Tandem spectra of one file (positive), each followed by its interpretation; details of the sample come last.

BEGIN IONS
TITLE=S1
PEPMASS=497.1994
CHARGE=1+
65.0089 3
67.0547 4 C5H7+
71.0496 3 C4H7O+
79.0545 8 C6H7+
81.0701 6 C6H9+
91.0544 13 C7H7+
93.0699 9 C7H9+
95.0492 38 C6H7O+
105.0700 10 C8H9+
107.0854 3
109.0650 4 C7H9O+
117.0699 81 C9H9+
119.0853 6 C9H11+
121.0649 5 C8H9O+
129.0700 16 C10H9+
131.0853 27 C10H11+
133.1010 27 C10H13+
142.0776 5
147.0809 4 C10H11O+
157.1011 25 C12H13+
175.1118 43 C12H15O+
197.0939 6 C12H14NaO+
235.1332 5 C14H19O3+
257.1151 16 C14H18NaO3+
317.1357 28 C16H22NaO5+
377.1573 68 C18H26NaO7+
437.1779 82 C20H30NaO9+
497.1985 100 C22H34NaO11+ precursor
END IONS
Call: Ion C22H34NaO11+, likely [M+Na]+ of C22H34O11; structure open. Eluted at 3.9 min.

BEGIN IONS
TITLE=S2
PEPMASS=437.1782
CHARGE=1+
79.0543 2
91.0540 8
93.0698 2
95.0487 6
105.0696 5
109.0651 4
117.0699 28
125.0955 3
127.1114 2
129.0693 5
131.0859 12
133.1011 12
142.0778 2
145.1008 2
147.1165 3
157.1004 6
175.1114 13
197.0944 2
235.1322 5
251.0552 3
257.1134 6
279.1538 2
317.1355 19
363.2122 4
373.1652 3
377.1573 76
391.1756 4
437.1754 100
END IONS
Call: Neutral losses: C2H4O2 to 377.1573. By mass alone: 133.1011 C10H13+, 131.0859 C10H11+, 117.0699 C9H9+, 105.0696 C8H9+, 95.0487 C6H7O+, 91.0540 C7H7+. Eluted at 3.9 min.

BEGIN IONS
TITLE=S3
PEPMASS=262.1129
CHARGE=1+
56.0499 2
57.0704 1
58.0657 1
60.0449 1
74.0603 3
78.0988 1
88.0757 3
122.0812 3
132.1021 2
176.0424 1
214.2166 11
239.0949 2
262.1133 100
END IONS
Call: By mass alone: 132.1021 C6H14NO2+, 122.0812 C4H12NO3+, 74.0603 C3H8NO+, 60.0449 C2H6NO+, 57.0704 C4H9+, 56.0499 C3H6N+. Eluted at 3.9 min.

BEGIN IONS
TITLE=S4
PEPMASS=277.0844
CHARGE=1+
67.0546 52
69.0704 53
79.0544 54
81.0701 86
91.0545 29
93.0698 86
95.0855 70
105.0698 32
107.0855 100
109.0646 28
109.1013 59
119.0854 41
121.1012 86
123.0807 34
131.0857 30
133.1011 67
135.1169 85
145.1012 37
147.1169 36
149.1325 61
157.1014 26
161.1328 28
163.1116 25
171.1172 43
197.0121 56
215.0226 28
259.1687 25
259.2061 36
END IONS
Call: By mass alone: 163.1116 C11H15O+, 157.1014 C12H13+, 135.1169 C10H15+, 133.1011 C10H13+, 131.0857 C10H11+, 123.0807 C8H11O+, 121.1012 C9H13+, 119.0854 C9H11+, 109.1013 C8H13+, 109.0646 C7H9O+, 107.0855 C8H11+, 105.0698 C8H9+, 95.0855 C7H11+, 93.0698 C7H9+, 91.0545 C7H7+, 81.0701 C6H9+, 79.0544 C6H7+, 69.0704 C5H9+, 67.0546 C5H7+. Possible markers: 91.0545 (benzyl or tropylium). Eluted at 3.7 min.

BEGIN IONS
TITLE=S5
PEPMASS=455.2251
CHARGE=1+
67.0545 1 C5H7+
78.9891 1
79.9091 1
81.0701 1 C6H9+
83.0856 3 C6H11+
97.1013 2 C7H13+
107.0854 2 C8H11+
111.0802 1 C7H11O+
125.0959 7 C8H13O+
133.1010 1 C10H13+
135.0801 1 C9H11O+
137.1142 1
155.0313 1
171.1011 1 C9H15O3+
181.8514 1
189.1120 8 C9H17O4+
211.0941 25 C9H16NaO4+
227.1285 1
245.1384 6 C12H21O5+
267.1201 18 C12H20NaO5+
275.1163 1
285.1176 1 C10H21O9+
449.0200 1
455.2247 100 C21H36NaO9+ precursor
END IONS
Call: Tentative composition C21H36NaO9+. Eluted at 3.9 min.

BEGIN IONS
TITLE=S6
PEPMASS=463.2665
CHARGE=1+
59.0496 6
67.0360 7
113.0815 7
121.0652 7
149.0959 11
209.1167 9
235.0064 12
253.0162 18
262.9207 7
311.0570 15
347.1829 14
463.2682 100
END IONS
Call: Tentative composition C21H44KO8+. This ion alone may not settle the call. Eluted at 3.8 min.

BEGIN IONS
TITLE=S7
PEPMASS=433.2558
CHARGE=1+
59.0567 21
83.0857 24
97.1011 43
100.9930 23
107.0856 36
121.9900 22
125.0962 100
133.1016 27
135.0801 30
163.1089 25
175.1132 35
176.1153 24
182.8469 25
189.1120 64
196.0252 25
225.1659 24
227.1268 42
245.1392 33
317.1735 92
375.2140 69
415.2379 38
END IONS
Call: By mass alone: 135.0801 C9H11O+, 133.1016 C10H13+, 125.0962 C8H13O+, 107.0856 C8H11+, 97.1011 C7H13+, 83.0857 C6H11+. Eluted at 4.0 min.

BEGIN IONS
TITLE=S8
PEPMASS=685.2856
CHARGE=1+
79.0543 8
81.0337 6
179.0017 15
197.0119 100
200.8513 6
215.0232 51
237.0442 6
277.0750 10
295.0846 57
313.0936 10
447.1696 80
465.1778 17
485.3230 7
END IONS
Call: By mass alone: 81.0337 C5H5O+, 79.0543 C6H7+. Eluted at 3.8 min.

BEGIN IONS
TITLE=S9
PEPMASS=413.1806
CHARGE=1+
51.9454 2
68.0859 2
81.0699 3
83.0858 2
83.9725 2
87.0442 2
89.0597 28 C4H9O2+
95.0857 2
105.0334 15 C7H5O+
107.0856 3
113.0597 7 C6H9O2+
115.0389 17 C5H7O3+
123.0802 3
137.0963 2
149.0597 100 C9H9O2+
152.9053 2
159.0651 3
193.0856 13 C11H13O3+
203.0706 2
241.2866 2
247.1173 2
249.7607 2
395.8817 2
END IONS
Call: Ion C20H29O9+, likely [M+H]+ of C20H28O9; structure open. Likely class: Benzene and substituted derivatives. Eluted at 3.9 min.

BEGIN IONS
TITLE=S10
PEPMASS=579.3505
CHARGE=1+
102.0676 7
114.9397 5
141.0093 6
167.8005 6
199.9007 6
217.1165 6
267.1567 9 C13H24NaO4+
279.1566 6 C14H24NaO4+
363.2130 11 C19H32NaO5+
365.2326 8 C21H33O5+
377.2312 8 C22H33O5+
379.2091 16 C19H32NaO6+
437.2514 17 C22H38NaO7+
453.8602 7
463.2686 34
521.3079 22 C27H46NaO8+
538.8682 7
579.3513 100 C30H52NaO9+ precursor
END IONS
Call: Tentative composition C30H52NaO9+. Eluted at 3.8 min.

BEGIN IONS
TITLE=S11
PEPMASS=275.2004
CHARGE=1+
55.0548 8 C4H7+
69.0702 9 C5H9+
81.0701 10 C6H9+
93.0700 13 C7H9+
95.0853 20 C7H11+
99.0804 8 C6H11O+
105.0699 18 C8H9+
107.0856 9 C8H11+
119.0856 16 C9H11+
121.1012 11 C9H13+
123.0805 9 C8H11O+
131.0856 12 C10H11+
133.1010 17 C10H13+
135.1165 9 C10H15+
145.1014 11 C11H13+
147.1169 21 C11H15+
149.0961 9 C10H13O+
159.1168 24 C12H15+
161.0964 11 C11H13O+
163.1115 13 C11H15O+
173.1318 10 C13H17+
175.1115 11 C12H15O+
177.1273 17 C12H17O+
189.1274 15 C13H17O+
229.0746 37
247.0858 18
257.1899 27 C18H25O+
275.2007 100 C18H27O2+ precursor
END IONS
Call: Ion formula C18H27O2+; adduct and structure open. Eluted at 3.9 min.

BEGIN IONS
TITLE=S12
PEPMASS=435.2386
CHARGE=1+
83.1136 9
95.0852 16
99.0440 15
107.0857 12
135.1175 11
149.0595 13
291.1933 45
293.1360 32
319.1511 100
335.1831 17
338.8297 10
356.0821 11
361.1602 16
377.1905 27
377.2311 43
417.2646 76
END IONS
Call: By mass alone: 107.0857 C8H11+, 99.0440 C5H7O2+, 95.0852 C7H11+. Eluted at 3.8 min.

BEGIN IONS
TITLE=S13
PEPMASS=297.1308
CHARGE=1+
67.0547 17 C5H7+
69.0702 12 C5H9+
71.0494 13 C4H7O+
81.0699 35 C6H9+
93.0700 14 C7H9+
95.0856 95 C7H11+
107.0854 37 C8H11+
109.1013 16 C8H13+
111.0804 26 C7H11O+
113.0962 20 C7H13O+
119.0857 14 C9H11+
121.1011 12 C9H13+
123.0808 11 C8H11O+
123.1172 9 C9H15+
125.0964 25 C8H13O+
133.1014 10 C10H13+
135.0807 10 C9H11O+
137.0965 18 C9H13O+
139.1111 10 C9H15O+
147.1163 9 C11H15+
153.0911 14 C9H13O2+
155.1067 49 C9H15O2+
163.1118 10 C11H15O+
195.1015 12 C11H15O3+
215.1270 9 C11H19O4+
237.1093 30 C11H18NaO4+
279.2326 14
297.1314 100 C13H22NaO6+ precursor
END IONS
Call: Ion C13H22NaO6+, likely [M+Na]+ of C13H22O6; structure open. This scan alone may not settle the call. Eluted at 4.0 min.
Chance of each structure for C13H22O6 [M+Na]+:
- (3,5-diacetyloxy-2,4-dimethylpentyl) acetate, CC(=O)OCC(C)C(OC(C)=O)C(C)COC(C)=O 0.04
- 2,2-bis(acetyloxymethyl)pentyl acetate, CCCC(COC(C)=O)(COC(C)=O)COC(C)=O 0.03
- 4,7-diacetyloxyheptyl acetate, CC(=O)OCCCC(CCCOC(C)=O)OC(C)=O 0.03
- none of these 0.90

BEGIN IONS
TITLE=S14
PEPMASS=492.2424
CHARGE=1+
60.0449 5
67.0545 3
71.0495 4
79.0544 6 C6H7+
81.0700 3
83.0492 3
91.0543 13 C7H7+
93.0699 6 C7H9+
95.0491 51 C6H7O+
95.0854 2
105.0700 12 C8H9+
117.0698 100 C9H9+
119.0857 4
121.0648 6 C8H9O+
129.0699 12 C10H9+
131.0855 27 C10H11+
133.0645 5 C9H9O+
133.1012 25 C10H13+
142.0775 4
147.0803 5 C10H11O+
147.1167 2
157.1010 34 C12H13+
175.1117 91 C12H15O+
193.1231 3
235.1327 23 C14H19O3+
295.1548 12 C16H23O5+
330.2635 12 C18H36NO4+
355.1749 7 C18H27O7+
END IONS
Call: Ion C22H38NO11+, likely [M+NH4]+ of C22H34O11; structure open. Eluted at 3.9 min.

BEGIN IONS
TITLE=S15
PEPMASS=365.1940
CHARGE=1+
52.9664 3
60.9266 3
69.0702 4 C5H9+
80.0235 12
81.0700 4 C6H9+
95.0494 5 C6H7O+
95.0858 4 C7H11+
99.0438 4 C5H7O2+
107.0857 5 C8H11+
109.0632 6 C5H10NaO+
123.0416 22 C5H8NaO2+
125.0962 7 C8H13O+
139.0370 4 C5H8NaO3+
149.0581 6 C7H10NaO2+
149.0961 4 C10H13O+
166.0966 15
194.9286 4
195.0503 5
195.0991 4 C9H16NaO3+
223.0947 11 C10H16NaO4+
233.1143 6 C12H18NaO3+
249.1458 5 C13H22NaO3+
265.1413 13 C13H22NaO4+
305.1724 7 C16H26NaO4+
347.1841 6 C18H28NaO5+
365.1929 100 C18H30NaO6+ precursor
END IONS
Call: Ion C18H30NaO6+, likely [M+Na]+ of C18H30O6; structure open. This scan alone may not settle the call. Eluted at 3.9 min.

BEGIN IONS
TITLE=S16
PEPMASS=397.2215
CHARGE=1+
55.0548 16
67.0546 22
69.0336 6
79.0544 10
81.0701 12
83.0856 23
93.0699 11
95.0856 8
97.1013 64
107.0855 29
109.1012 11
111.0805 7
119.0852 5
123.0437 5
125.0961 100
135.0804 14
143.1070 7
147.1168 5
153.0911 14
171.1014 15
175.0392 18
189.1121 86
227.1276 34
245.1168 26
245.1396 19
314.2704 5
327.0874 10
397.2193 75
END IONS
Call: Candidate ion formulas, none certain: C21H33O7+ 0.59. Under C21H33O7+: assigned ions: 227.1276 C12H19O4+, 189.1121 C9H17O4+, 175.0392 C10H7O3+, 171.1014 C9H15O3+, 153.0911 C9H13O2+, 147.1168 C11H15+, 143.1070 C8H15O2+, 135.0804 C9H11O+, 125.0961 C8H13O+, 123.0437 C7H7O2+, 119.0852 C9H11+, 111.0805 C7H11O+, 109.1012 C8H13+, 107.0855 C8H11+, 97.1013 C7H13+, 95.0856 C7H11+, 93.0699 C7H9+, 83.0856 C6H11+, 81.0701 C6H9+, 79.0544 C6H7+, 69.0336 C4H5O+, 67.0546 C5H7+, 55.0548 C4H7+. Eluted at 3.9 min.

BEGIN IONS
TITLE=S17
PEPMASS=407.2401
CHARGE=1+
58.9359 4
63.0026 3
79.0544 5 C6H7+
90.0282 4
99.0438 7 C5H7O2+
99.0805 5 C6H11O+
107.0857 10 C8H11+
109.1011 4 C8H13+
131.0854 5 C10H11+
134.9988 4
149.0963 16 C10H13O+
150.0995 15
159.1178 4 C12H15+
214.7917 5
291.1590 5
407.2422 100 C21H36NaO6+ precursor
END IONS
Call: Tentative composition C21H36NaO6+. This scan alone may not settle the call. Eluted at 3.7 min.

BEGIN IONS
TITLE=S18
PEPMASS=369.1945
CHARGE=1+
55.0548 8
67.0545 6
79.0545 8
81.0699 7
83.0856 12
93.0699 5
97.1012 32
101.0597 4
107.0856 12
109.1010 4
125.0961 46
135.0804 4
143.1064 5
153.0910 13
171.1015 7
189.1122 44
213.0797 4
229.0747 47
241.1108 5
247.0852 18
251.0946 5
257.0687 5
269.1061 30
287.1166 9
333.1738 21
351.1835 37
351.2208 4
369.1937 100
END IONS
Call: Candidate ion formulas, none certain: C16H33O7S+ 0.14; C16H35O5P2+ 0.12. Neutral losses: H2O to 351.1835, 2 H2O to 333.1738. By mass alone: 171.1015 C9H15O3+, 143.1064 C8H15O2+, 135.0804 C9H11O+, 125.0961 C8H13O+, 109.1010 C8H13+, 107.0856 C8H11+, 101.0597 C5H9O2+, 97.1012 C7H13+, 93.0699 C7H9+, 83.0856 C6H11+, 81.0699 C6H9+, 79.0545 C6H7+, 67.0545 C5H7+, 55.0548 C4H7+. Eluted at 3.9 min.

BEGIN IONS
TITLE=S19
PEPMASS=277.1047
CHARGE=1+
67.0547 4
69.0702 2
71.0858 3
79.0544 4 C6H7+
81.0700 6 C6H9+
83.0856 2
91.0541 2
93.0699 9 C7H9+
95.0856 5 C7H11+
99.0803 3
105.0698 3
107.0854 7 C8H11+
109.1011 4
119.0855 3
121.1011 6 C9H13+
133.1011 3
135.0803 2
135.1166 6 C10H15+
145.1010 3
147.1169 3
149.0965 2
149.1327 5 C11H17+
157.0835 100 C6H14NaO3+
161.1323 2
163.1115 2
171.1167 2
259.2057 3
277.1049 11 C13H18NaO5+ precursor
END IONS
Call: Ion C13H18NaO5+, likely [M+Na]+ of C13H18O5; structure open. Eluted at 4.0 min.

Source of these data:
Source: Homo sapiens
MS platform: Q Exactive
Material: nasal cavity swab
Treatment: bacteriophage therapy with antibiotics
Clinical group: Staphylococcus aureus device infection
Time: day 14
Extract: ethanol-water (1:1)
Method: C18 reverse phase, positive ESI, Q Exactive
Title: Bacteriophage
